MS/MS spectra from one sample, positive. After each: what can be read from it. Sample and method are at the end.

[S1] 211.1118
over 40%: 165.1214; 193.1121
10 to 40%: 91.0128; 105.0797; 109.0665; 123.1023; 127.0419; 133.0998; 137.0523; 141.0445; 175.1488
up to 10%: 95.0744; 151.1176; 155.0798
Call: Ion formula C15H15O+; adduct and structure open. A better scan would help confirm this. Much of the strong signal is not assigned to this ion. Retention time: 643 s.

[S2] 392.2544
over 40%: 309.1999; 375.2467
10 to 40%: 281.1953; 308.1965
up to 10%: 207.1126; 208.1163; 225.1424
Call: Ion formula C21H34N3O4+; adduct and structure open. A better scan would help confirm this. Much of the strong signal is not assigned to this ion. Retention time: 649 s.

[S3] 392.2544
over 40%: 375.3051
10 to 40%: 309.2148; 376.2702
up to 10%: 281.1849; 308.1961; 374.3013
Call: Ion formula C21H34N3O4+; adduct and structure open. A better scan would help confirm this. Much of the strong signal is not assigned to this ion. Retention time: 650 s.

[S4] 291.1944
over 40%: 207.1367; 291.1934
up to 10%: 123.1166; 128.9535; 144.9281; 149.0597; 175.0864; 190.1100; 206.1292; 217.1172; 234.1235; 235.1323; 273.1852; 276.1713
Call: Losses from the precursor: C4H8 to 235.1323. Small ions: 123.1166 C9H15+. Retention time: 651 s.

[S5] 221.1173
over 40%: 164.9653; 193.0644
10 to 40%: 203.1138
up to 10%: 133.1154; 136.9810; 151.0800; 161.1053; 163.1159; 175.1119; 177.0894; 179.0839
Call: Ion formula C13H17O3+; adduct and structure open. A better scan would help confirm this. Much of the strong signal is not assigned to this ion. Retention time: 657 s.

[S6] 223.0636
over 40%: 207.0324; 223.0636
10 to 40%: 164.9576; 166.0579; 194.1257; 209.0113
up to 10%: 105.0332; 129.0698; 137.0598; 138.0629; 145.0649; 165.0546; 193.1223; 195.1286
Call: Reads as siloxane background ion. A better scan would help confirm this. Retention time: 663 s.

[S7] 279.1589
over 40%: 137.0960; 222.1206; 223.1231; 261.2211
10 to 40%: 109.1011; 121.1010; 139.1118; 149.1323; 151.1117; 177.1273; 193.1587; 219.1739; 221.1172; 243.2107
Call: C16H23O4+; most likely C16H22O4 as [M+H]+. No structure assigned. Retention time: 667 s.
Structure candidates for C16H22O4 [M+H]+, most likely first: 11% Dibutyl phthalate, CCCCOC(=O)c1ccccc1C(=O)OCCCC; 3% Diisobutyl phthalate, CC(C)COC(=O)c1ccccc1C(=O)OCC(C)C; 86% other
Peak formulas, by exact mass: 109.1011 C8H13+; 121.1010 C9H13+; 137.0960 C9H13O+; 139.1118 C9H15O+; 149.1323 C11H17+; 151.1117 C10H15O+; 177.1273 C12H17O+; 193.1587 C13H21O+ (loss of C3H2O3); 221.1172 C13H17O3+ (loss of C3H6O)

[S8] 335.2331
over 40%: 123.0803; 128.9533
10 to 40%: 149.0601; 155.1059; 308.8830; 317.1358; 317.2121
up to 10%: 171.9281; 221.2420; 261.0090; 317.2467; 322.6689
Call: Best ion formula, uncertain: C19H31N2O3+. Retention time: 669 s.
Peak formulas, by exact mass: 123.0803 C8H11O+; 149.0601 C9H9O2+; 155.1059 C9H15O2+

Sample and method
Organism: Homo sapiens
MS platform: LTQ Orbitrap Velos
Sample: time: 24 h; material: primary lung fibroblasts; treatment: icMERS-CoV infection; method: lipidomics LC-MS/MS, positive mode, HSS T3, LTQ Orbitrap Velos
Dataset: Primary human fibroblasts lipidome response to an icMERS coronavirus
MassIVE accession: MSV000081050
